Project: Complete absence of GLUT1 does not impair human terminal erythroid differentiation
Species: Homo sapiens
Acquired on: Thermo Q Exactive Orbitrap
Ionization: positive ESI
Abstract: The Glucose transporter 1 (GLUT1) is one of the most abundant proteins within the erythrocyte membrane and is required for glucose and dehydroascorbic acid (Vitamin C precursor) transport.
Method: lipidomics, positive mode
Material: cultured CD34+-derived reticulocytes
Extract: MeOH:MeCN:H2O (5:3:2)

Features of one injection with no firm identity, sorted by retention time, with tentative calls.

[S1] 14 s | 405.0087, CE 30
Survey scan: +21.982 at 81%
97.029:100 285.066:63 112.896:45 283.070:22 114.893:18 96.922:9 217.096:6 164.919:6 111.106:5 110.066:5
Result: [M+H]+ of C9H14N2O12P2, probably Uridine 5'-diphosphate, O=c1ccn(C2OC(COP(=O)(O)OP(=O)(O)O)C(O)C2O)c(=O)[nH]1. Some main peaks are unassigned, so the spectrum may be mixed.

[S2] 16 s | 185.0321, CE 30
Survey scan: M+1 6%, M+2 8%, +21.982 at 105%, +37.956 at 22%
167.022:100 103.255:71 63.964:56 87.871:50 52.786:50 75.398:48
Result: Ion formula C5H10KN2O3+; adduct and structure open. This ion alone may not settle the call. Some main peaks are unassigned, so the spectrum may be mixed.

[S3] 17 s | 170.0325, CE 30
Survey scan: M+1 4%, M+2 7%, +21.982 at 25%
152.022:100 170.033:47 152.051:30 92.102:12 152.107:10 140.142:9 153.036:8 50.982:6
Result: [M+K]+ of C4H9N3O2, probably Creatine, CN(CC(=O)O)C(=N)N. Likely class: Carboxylic acids and derivatives. This ion alone may not settle the call. Estimated probability 0.78.
Annotated peaks: 170.033: C4H9KN3O2+ (precursor); 152.022: C4H7KN3O+

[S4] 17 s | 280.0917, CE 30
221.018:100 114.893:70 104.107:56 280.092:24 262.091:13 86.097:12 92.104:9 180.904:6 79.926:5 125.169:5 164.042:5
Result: [M+Na]+ of C8H20NO6P; best candidate, uncertain: Glycero-3-phosphocholine, C[N+](C)(C)CCOP(=O)([O-])OCC(O)CO. Estimated probability 0.68. The spectrum may be mixed.
Annotated peaks: 280.092: C8H20NNaO6P+ (precursor); 221.018: C5H11NaO6P+; 104.107: C5H14NO+; 86.097: C5H12N+
Candidates for C8H20NO6P [M+Na]+, with the chance of each: Glycero-3-phosphocholine, C[N+](C)(C)CCOP(=O)([O-])OCC(O)CO 68%; beta-glycerylphosphocholine, C[N+](C)(C)CCOP(=O)([O-])OC(CO)CO 17%; not listed 15%

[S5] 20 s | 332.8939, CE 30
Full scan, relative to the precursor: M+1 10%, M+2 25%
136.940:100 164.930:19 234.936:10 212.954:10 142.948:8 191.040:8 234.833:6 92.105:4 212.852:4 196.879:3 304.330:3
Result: Reads as inorganic or metal-containing ion. Estimated probability 0.65.

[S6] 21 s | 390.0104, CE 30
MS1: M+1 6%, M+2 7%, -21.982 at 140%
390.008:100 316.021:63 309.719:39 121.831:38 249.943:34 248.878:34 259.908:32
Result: Reads as inorganic or metal-containing ion. Estimated probability 0.65.

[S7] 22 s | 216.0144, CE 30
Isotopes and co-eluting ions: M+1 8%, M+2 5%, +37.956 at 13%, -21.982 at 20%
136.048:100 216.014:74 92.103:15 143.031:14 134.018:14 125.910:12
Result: Best ion formula, uncertain: C4H8N3NaO4P+. Estimated probability 0.52.
Annotated peaks: 216.014: C4H8N3NaO4P+ (precursor); 136.048: C4H7N3NaO+
Candidates for C4H8N3O4P [M+Na]+, with the chance of each: Phosphocreatinine, CN1CC(=O)NC1=NP(=O)(O)O 49%; not listed 51%

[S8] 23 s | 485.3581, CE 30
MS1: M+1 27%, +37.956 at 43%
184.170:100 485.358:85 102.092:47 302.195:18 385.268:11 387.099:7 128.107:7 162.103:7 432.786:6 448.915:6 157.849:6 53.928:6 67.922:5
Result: [M+H]+ of C26H48N2O6; best candidate, uncertain: CC1(C)CC(OC(=O)CCC(=O)OC2CC(C)(C)N(CCO)C(C)(C)C2)CC(C)(C)N1CCO. A better scan would help confirm this. Estimated probability 0.60.
Annotated peaks: 485.358: C26H49N2O6+ (precursor); 184.170: C11H22NO+; 128.107: C7H14NO+; 102.092: C5H12NO+
Candidates for C26H48N2O6 [M+H]+, with the chance of each: CC1(C)CC(OC(=O)CCC(=O)OC2CC(C)(C)N(CCO)C(C)(C)C2)CC(C)(C)N1CCO 60%; CCON1C(C)(C)CC(OC(=O)CCC(=O)OC2CC(C)(C)N(OCC)C(C)(C)C2)CC1(C)C 4%; not listed 36%

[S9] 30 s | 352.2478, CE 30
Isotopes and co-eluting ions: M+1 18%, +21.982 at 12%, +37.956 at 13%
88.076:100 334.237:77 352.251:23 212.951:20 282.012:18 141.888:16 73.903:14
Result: Best ion formula, uncertain: C20H34NO4+. Estimated probability 0.83.
Annotated peaks: 352.251: C20H34NO4+ (precursor); 334.237: C20H32NO3+; 88.076: C4H10NO+

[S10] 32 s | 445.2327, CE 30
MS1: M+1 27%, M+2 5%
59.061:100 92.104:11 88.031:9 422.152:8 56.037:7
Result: Fragments with one fitting formula: 59.061 C2H7N2+. Ranked ion formulas (unconfirmed): C24H33N2O6+ 0.44. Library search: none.

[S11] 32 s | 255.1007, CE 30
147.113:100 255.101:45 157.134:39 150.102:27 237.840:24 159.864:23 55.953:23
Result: Fragments with one fitting formula: 147.113 C6H15N2O2+. Ranked ion formulas (unconfirmed): C8H19N2O5S+ 0.15. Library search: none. The spectrum may be mixed.

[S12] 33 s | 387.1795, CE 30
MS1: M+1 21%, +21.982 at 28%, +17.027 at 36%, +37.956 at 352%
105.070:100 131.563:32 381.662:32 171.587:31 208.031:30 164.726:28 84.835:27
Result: Best ion formula, uncertain: C22H27O6+. A better scan would help confirm this. Some main peaks are unassigned, so the spectrum may be mixed.

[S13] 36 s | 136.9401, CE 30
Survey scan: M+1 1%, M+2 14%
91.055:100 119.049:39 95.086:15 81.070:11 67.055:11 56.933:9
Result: Formula: undetermined. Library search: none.

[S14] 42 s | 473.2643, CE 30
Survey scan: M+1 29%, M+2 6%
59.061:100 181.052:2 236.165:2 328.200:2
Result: Fragments with one fitting formula: 59.061 C2H7N2+. Ranked ion formulas (unconfirmed): C26H37N2O6+ 0.34. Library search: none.

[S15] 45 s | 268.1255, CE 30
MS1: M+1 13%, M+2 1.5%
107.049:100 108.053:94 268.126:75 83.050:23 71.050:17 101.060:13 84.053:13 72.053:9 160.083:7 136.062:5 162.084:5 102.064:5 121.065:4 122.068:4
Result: Ion formula C14H19O5+; adduct and structure open. The selected precursor is its M+1 isotope peak. Estimated probability 0.95.

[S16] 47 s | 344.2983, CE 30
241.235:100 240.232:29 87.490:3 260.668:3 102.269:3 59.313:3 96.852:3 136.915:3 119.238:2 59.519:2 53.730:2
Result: Ion formula C19H39N2O3+; adduct and structure open. The selected precursor is its M+1 isotope peak. The spectrum may be mixed.

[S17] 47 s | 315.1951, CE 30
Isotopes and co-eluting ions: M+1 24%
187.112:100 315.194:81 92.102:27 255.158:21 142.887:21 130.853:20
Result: Ranked ion formulas (unconfirmed): C20H27O3+ 0.32. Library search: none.

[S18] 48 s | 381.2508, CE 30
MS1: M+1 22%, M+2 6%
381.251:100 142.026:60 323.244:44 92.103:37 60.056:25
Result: Ion formula C19H38KN2O3+; adduct and structure open. This ion alone may not settle the call.

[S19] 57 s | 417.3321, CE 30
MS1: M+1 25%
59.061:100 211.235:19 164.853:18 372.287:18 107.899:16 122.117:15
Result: Fragments with one fitting formula: 59.061 C2H7N2+. Ranked ion formulas (unconfirmed): C22H45N2O5+ 0.33. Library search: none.

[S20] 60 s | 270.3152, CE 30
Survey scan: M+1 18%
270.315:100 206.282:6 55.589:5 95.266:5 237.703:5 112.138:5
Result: Best ion formula, uncertain: C18H40N+. A better scan would help confirm this.

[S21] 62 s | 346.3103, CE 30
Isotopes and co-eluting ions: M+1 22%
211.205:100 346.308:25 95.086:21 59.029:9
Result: Best ion formula, uncertain: C23H40NO+. Estimated probability 0.82.
Annotated peaks: 346.308: C23H40NO+ (precursor); 211.205: C14H27O+; 95.086: C7H11+
Candidates for C23H39NO [M+H]+, with the chance of each: CC1OCC23CCC4C(CCC5CC(N(C)C)CCC54C)C2CCC13 14%; not listed 86%

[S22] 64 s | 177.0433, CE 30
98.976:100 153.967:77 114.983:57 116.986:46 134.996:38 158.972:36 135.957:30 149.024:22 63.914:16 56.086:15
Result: Probably not a sample metabolite as such: calcium adduct ion, CaC6H12NONa+. Estimated probability 0.78. The spectrum may be mixed.

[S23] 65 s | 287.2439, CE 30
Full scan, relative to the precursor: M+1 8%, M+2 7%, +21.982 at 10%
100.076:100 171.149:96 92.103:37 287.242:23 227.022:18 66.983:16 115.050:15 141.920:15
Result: [M+H]+ of C14H30N4O2; best candidate, uncertain: N1,N12-Diacetylspermine, CC(=O)NCCCNCCCCNCCCNC(C)=O. A better scan would help confirm this. Estimated probability 0.63.
Annotated peaks: 287.242: C14H31N4O2+ (precursor); 171.149: C9H19N2O+; 115.050: C4H7N2O2+; 100.076: C5H10NO+
Candidates for C14H30N4O2 [M+H]+, with the chance of each: N1,N12-Diacetylspermine, CC(=O)NCCCNCCCCNCCCNC(C)=O 63%; not listed 37%

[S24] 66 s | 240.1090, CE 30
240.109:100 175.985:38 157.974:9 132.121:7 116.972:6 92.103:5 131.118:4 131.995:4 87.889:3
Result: Ion formula C8H19N2O4S+; adduct and structure open. The selected precursor is its M+1 isotope peak.

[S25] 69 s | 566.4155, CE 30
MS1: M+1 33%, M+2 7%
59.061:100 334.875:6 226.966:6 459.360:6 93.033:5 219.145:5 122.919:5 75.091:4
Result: Best ion formula, uncertain: C31H56N3O6+. Estimated probability 0.69.
Annotated peaks: 459.360: C28H47N2O3+; 93.033: C6H5O+; 59.061: C2H7N2+
Candidates for C31H55N3O6 [M+H]+, with the chance of each: Enocitabine, CCCCCCCCCCCCCCCCCCCCCC(=O)Nc1ccn(C2OC(CO)C(O)C2O)c(=O)n1 49%; not listed 51%

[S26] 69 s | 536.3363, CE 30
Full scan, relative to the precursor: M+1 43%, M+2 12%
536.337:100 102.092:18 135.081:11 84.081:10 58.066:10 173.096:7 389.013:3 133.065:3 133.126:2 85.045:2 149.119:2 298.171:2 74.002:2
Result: Fragments with one fitting formula: 135.081 C9H11O+, 102.092 C5H12NO+, 84.081 C5H10N+, 58.066 C3H8N+. Possible markers: 84.081 (lysine or pipecolate immonium). Formula: undetermined. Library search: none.

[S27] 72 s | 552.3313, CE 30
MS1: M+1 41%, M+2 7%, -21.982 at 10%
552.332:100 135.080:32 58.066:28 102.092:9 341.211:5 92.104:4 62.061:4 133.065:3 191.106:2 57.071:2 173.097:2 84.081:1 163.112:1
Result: Ranked ion formulas (unconfirmed): C33H46NO6+ 0.84. Under C33H46NO6+: assigned ions: 341.211 C22H29O3+, 173.097 C12H13O+, 163.112 C11H15O+, 135.080 C9H11O+, 133.065 C9H9O+, 102.092 C5H12NO+, 84.081 C5H10N+, 62.061 C2H8NO+, 58.066 C3H8N+, 57.071 C4H9+. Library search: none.

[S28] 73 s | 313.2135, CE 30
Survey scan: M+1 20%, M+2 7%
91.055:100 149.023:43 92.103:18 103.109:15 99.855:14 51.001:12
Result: Ion formula C16H34KO3+; adduct and structure open. This ion alone may not settle the call.

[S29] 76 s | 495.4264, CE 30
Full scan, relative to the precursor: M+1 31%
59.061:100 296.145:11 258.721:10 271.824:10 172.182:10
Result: Fragments with one fitting formula: 59.061 C2H7N2+. Ranked ion formulas (unconfirmed): C28H55N4O3+ 0.30. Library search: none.
